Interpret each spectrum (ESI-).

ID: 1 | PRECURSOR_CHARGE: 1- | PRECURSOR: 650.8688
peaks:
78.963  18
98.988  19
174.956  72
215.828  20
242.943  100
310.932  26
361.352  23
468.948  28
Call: Reads as inorganic or metal-containing ion. This scan alone may not settle the call. Confidence 0.78. Elutes at 1344 s. CE 25.

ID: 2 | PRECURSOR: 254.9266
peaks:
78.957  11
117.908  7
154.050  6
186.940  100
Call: Reads as inorganic or metal-containing ion. Confidence 0.65. The spectrum may be mixed. Elutes at 1345 s. CE 25.

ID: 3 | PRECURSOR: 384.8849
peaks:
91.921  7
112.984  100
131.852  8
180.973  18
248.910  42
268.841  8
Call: Reads as inorganic or metal-containing ion. Confidence 0.80. The spectrum may be mixed. Elutes at 1345 s. CE 25.

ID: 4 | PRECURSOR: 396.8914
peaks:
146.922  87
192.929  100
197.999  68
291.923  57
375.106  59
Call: Reads as inorganic or metal-containing ion. Confidence 0.65. Elutes at 1346 s. CE 25.

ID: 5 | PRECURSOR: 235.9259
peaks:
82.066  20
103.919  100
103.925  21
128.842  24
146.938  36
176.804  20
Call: Reads as inorganic or metal-containing ion. Confidence 0.65. Elutes at 1347 s. CE 25.

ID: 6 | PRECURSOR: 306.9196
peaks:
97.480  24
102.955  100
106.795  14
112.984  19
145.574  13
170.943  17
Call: Reads as inorganic or metal-containing ion. Confidence 0.80. Elutes at 1347 s. CE 25.

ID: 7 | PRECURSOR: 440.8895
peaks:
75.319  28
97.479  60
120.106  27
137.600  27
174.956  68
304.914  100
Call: Reads as inorganic or metal-containing ion. This scan alone may not settle the call. Confidence 0.78. Elutes at 1348 s. CE 25.

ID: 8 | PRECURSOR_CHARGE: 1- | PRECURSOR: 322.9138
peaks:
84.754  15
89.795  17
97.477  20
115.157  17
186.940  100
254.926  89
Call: Likely salt cluster ion: C2H6O7F3Na2K2-. This scan alone may not settle the call. Confidence 0.95. Elutes at 1348 s. CE 25.

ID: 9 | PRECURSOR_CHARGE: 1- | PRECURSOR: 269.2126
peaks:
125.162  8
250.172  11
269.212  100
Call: Ion formula probably C16H29O3-. This scan alone may not settle the call. Elutes at 1348 s. CE 25.

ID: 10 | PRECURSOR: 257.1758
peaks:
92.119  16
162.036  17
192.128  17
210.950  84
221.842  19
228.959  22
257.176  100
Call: Composition C14H25O4-; not identified further. This scan alone may not settle the call. Much of the strong signal is not assigned to this ion. The spectrum may be mixed. Elutes at 1349 s. CE 25.

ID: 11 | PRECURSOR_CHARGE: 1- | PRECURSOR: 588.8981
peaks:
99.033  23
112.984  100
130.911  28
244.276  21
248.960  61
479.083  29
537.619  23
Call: Reads as inorganic or metal-containing ion. Confidence 0.65. Elutes at 1350 s. CE 25.

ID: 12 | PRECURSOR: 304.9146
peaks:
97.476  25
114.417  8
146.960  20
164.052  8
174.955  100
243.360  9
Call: Reads as inorganic or metal-containing ion. This scan alone may not settle the call. Confidence 0.77. Elutes at 1350 s. CE 25.

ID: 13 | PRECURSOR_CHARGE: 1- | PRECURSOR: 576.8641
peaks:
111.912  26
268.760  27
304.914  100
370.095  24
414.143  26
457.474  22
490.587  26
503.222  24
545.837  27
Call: Reads as inorganic or metal-containing ion. Confidence 0.65. Elutes at 1350 s. CE 25.

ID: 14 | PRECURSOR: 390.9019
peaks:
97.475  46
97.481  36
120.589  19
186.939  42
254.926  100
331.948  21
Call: Likely salt cluster ion: C2H7N2O13Na2K2-. This scan alone may not settle the call. Confidence 0.95. Elutes at 1351 s. CE 25.

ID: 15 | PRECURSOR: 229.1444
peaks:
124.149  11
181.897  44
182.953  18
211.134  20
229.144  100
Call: Likely formula C12H22O4 ([M-H]-, ion C12H21O4-). Elutes at 1352 s. CE 25.

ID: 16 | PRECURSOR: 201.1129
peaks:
75.007  10
97.028  7
139.076  7 <C8H11O2- (C2H6O2 lost)>
139.112  31 <C9H15O- (CH2O3 lost)>
157.086  10
183.102  18 <C10H15O3- (H2O lost)>
201.113  100 <C10H17O4- precursor>
Call: Ion formula probably C10H17O4-. Confidence 0.69. Elutes at 1353 s. CE 25.

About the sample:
Instrument: Thermo Q Exactive Orbitrap
Study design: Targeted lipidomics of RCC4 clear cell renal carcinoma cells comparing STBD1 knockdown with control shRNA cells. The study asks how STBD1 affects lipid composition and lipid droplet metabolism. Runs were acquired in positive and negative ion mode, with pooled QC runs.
This injection: run type: pooled QC; method: negative ion mode; chromatography: Reversed phase; ACQUITY UPLC CSH C18 (150 x 2.1mm,1.7um); sample source: Renal cancer cells (RCC4) Factor Value[Ion
Data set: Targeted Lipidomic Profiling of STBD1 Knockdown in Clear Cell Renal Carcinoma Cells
